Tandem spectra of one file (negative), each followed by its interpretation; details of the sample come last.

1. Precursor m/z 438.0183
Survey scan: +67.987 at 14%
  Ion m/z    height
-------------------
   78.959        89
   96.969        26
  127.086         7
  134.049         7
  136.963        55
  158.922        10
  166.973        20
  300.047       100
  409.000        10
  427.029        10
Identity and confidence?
Reads as inorganic or metal-containing ion. Retention 7.8 min.

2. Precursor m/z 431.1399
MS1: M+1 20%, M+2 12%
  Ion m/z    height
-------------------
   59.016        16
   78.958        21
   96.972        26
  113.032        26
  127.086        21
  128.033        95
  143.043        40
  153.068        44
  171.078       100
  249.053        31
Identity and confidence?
Ion formula probably C16H23N4O10-. This ion alone may not settle the call. Retention 7.8 min.
Fragment ions: 153.068 = C7H9N2O2- | 171.078 = C7H11N2O3- | 249.053 = C11H9N2O5-

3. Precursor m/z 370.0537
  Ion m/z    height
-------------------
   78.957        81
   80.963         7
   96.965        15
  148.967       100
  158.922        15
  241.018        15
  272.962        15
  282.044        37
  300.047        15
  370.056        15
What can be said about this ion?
Reads as inorganic or metal-containing ion. Retention 7.8 min.

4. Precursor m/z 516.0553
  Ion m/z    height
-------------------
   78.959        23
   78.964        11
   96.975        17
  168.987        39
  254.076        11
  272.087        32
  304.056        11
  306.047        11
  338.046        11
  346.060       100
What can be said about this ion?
Ion formula probably C13H20N5O13P2-. Retention 7.8 min.

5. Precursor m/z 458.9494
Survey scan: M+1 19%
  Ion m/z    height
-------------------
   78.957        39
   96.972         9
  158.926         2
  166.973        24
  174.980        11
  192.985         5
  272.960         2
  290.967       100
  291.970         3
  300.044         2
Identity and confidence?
Reads as inorganic or metal-containing ion. Retention 7.8 min.

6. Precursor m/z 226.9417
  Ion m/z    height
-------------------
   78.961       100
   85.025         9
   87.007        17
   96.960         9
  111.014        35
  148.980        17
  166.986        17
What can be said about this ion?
Reads as inorganic or metal-containing ion. Retention 7.8 min.

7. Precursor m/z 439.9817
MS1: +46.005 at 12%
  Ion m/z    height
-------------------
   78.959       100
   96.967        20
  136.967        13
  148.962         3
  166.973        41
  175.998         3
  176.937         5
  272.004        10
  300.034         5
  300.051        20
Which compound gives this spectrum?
Reads as inorganic or metal-containing ion. Retention 7.8 min.

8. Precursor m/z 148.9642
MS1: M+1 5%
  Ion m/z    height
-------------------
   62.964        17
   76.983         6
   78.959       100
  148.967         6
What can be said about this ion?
C3H2O5P-; most likely C3H3O5P as [M-H]-. No structure assigned. Retention 7.8 min.
Fragment ions: 78.959 = O3P-
Candidates for C3H3O5P [M-H]-, with the chance of each: 2-oxo-3-phosphopropanoic acid, O=C(O)C(=O)CP(=O)=O (0.13) | 3-phosphonoprop-2-ynoic acid, O=C(O)C#CP(=O)(O)O (0.08) | C#CC(=O)OP(=O)(O)O (in silico) (0.07) | CC(=O)C12OP(=O)(O1)O2 (0.05) | something else (0.67)

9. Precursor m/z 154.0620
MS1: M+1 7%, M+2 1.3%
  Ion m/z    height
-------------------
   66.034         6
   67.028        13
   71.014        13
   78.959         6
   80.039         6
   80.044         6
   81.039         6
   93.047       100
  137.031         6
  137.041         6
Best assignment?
The ion is C6H8N3O2-. This scan alone may not settle the call. Retention 7.7 min.
Fragment ions: 66.034 = C4H4N- | 71.014 = C3H3O2- | 93.047 = C5H5N2-

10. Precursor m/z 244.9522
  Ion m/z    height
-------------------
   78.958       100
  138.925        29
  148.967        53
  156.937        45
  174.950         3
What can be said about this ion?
Reads as inorganic or metal-containing ion. Retention 7.8 min.

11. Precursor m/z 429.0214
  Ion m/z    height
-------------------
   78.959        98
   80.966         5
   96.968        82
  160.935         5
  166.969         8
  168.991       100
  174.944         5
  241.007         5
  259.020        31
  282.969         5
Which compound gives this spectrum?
Ion formula probably C9H19O15P2-. Retention 7.8 min.
Fragment ions: 78.959 = O3P- | 168.991 = C3H6O6P- | 174.944 = C4O6P- | 259.020 = C6H12O9P-

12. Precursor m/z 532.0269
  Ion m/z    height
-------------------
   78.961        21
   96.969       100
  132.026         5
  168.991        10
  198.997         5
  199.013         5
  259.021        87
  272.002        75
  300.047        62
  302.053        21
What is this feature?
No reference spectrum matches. Candidate ion formulas, none certain: C15H20NO16P2-, score 0.12. Retention 7.8 min.

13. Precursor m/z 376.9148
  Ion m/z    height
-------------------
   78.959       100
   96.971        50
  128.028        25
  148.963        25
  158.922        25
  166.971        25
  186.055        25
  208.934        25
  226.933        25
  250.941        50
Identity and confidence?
Reads as inorganic or metal-containing ion. Retention 7.8 min.

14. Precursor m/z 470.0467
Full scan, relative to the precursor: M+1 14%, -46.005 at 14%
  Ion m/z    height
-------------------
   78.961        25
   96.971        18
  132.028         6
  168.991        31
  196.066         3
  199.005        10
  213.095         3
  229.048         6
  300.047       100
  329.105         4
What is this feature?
Ion formula probably C12H18N5O11P2-. This ion alone may not settle the call. Retention 7.8 min.
Fragment ions: 96.971 = H2O4P-

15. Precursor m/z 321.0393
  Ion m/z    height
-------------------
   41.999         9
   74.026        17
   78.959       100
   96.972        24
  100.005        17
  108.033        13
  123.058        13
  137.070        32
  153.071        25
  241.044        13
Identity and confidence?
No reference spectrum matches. Formula: undetermined. Small ions: 100.005 C3H2NO3-, 74.026 C2H4NO2-. Retention 7.8 min.

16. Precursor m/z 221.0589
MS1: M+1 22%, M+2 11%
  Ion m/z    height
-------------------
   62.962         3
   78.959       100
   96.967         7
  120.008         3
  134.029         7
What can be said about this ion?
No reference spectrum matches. Candidate ion formulas, none certain: C8H14O5P-, score 0.48. Retention 7.8 min.

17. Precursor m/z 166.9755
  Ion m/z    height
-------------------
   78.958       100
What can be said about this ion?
C3H4O6P-; most likely C3H5O6P as [M-H]-. No structure assigned. Retention 7.8 min.
Fragment ions: 78.958 = O3P-
Candidates for C3H5O6P [M-H]-, with the chance of each: Phosphoenolpyruvate, C=C(OP(=O)(O)O)C(=O)O (0.21) | phosphono prop-2-eneperoxoate, C=CC(=O)OOP(=O)(O)O (0.05) | phosphono 2-oxopropanoate, CC(=O)C(=O)OP(=O)(O)O (0.05) | something else (0.69)

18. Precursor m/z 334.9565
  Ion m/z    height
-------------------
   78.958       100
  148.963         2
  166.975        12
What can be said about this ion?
Ion formula probably C6H9O12P2-. Retention 7.8 min.
Fragment ions: 78.958 = O3P- | 166.975 = C3H4O6P-
Candidates for C3H5O6P [2M-H]-, with the chance of each: Phosphoenolpyruvate, C=C(OP(=O)(O)O)C(=O)O (0.28) | O=P12OC(CO)C(O)(O1)O2 (0.05) | (1-hydroxy-3-oxoprop-1-en-2-yl) dihydrogen phosphate, O=CC(=CO)OP(=O)(O)O (0.04) | CC1(O)OP2(=O)OC1(O)O2 (0.03) | something else (0.60)

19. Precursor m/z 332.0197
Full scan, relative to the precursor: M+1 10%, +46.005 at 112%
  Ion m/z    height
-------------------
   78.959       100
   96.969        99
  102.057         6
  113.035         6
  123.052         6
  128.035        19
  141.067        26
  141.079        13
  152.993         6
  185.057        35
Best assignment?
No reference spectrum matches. Formula: undetermined. Small ions: 128.035 C5H6NO3-, 113.035 C4H5N2O2-, 102.057 C4H8NO2-. Retention 7.8 min.

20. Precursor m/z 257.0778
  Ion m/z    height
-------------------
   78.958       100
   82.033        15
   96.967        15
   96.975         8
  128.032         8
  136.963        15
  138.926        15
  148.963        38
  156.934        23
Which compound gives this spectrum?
The ion is C10H13N2O6-. This ion alone may not settle the call. Much of the strong signal is not assigned to this ion. Retention 7.8 min.

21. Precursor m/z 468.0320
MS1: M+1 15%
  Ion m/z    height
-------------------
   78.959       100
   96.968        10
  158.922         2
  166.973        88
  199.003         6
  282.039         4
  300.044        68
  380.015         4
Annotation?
Reads as inorganic or metal-containing ion. Retention 7.8 min.

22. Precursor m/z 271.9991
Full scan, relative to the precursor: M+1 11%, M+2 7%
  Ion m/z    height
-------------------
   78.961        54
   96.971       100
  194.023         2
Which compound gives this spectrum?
C6H11NO7PS-; most likely C6H12NO7PS as [M-H]-. No structure assigned. Retention 7.8 min.
Fragment ions: 96.971 = H2O4P-

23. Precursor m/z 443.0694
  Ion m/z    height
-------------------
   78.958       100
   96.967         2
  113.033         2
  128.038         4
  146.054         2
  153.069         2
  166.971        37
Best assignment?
Reads as inorganic or metal-containing ion. Retention 7.8 min.

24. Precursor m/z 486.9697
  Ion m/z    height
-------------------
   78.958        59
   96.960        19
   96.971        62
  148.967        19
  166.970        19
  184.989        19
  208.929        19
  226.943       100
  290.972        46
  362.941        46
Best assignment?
Reads as inorganic or metal-containing ion. Retention 7.8 min.

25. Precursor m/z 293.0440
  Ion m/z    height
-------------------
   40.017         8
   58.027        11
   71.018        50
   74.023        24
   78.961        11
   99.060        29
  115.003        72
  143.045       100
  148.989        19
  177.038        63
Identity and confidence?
C9H13N2O7S-; most likely C9H14N2O7S as [M-H]-. No structure assigned. This scan alone may not settle the call. Retention 7.8 min.
Fragment ions: 74.023 = C2H4NO2- | 115.003 = C4H3O4- | 143.045 = C5H7N2O3-
Candidates for C9H14N2O7S [M-H]-, with the chance of each: NC(CSC(CC(=O)O)C(=O)O)C(=O)NCC(=O)O (in silico) (0.18) | something else (0.82)

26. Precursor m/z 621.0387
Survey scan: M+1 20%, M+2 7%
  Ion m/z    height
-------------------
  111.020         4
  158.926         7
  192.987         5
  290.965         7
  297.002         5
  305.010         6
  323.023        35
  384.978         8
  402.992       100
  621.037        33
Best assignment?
C17H23N2O19P2-; most likely C17H24N2O19P2 as [M-H]-. No structure assigned. Retention 7.8 min.
Candidates for C17H24N2O19P2 [M-H]-, with the chance of each: CC(=O)OC1C(O)C(OP(=O)(O)OP(=O)(O)OCC2OC(n3ccc(=O)[nH]c3=O)C(O)C2O)OC(C(=O)O)C1O (in silico) (0.11) | CC(=O)OC1C(C(=O)O)OC(OP(=O)(O)OP(=O)(O)OCC2OC(n3ccc(=O)[nH]c3=O)C(O)C2O)C(O)C1O (in silico) (0.05) | CC(=O)OC1C(OP(=O)(O)OP(=O)(O)OCC2OC(n3ccc(=O)[nH]c3=O)C(O)C2O)OC(C(=O)O)C(O)C1O (in silico) (0.03) | something else (0.81)

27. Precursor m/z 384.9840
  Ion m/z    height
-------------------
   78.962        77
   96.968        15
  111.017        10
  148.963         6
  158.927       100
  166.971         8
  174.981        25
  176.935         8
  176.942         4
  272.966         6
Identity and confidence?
C9H11N2O11P2-; most likely C9H12N2O11P2 as [M-H]-. No structure assigned. Much of the strong signal is not assigned to this ion. Retention 7.8 min.

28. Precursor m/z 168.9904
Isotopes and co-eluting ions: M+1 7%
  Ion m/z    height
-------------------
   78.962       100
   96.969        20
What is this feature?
The ion is C3H6O6P-. Much of the strong signal is not assigned to this ion. Retention 7.8 min.

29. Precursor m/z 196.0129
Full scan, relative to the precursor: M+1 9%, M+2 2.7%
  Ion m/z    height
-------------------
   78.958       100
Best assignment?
C3H7N3O5P-; most likely C3H8N3O5P as [M-H]-. No structure assigned. This scan alone may not settle the call. Retention 7.8 min.
Fragment ions: 78.958 = O3P-
Candidates for C3H8N3O5P [M-H]-, with the chance of each: phosphoguanidinoacetic acid, NC(=NCC(=O)O)NP(=O)(O)O (0.30) | something else (0.70)

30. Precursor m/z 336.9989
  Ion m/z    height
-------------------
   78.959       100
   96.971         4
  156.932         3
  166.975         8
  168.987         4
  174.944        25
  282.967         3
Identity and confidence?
Reads as inorganic or metal-containing ion. Retention 7.8 min.

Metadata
Sample origin: Homo sapiens
Instrument: ABI Sciex 6600 TripleTOF
Material: Cultured cells
Genotype: wild type
Strain: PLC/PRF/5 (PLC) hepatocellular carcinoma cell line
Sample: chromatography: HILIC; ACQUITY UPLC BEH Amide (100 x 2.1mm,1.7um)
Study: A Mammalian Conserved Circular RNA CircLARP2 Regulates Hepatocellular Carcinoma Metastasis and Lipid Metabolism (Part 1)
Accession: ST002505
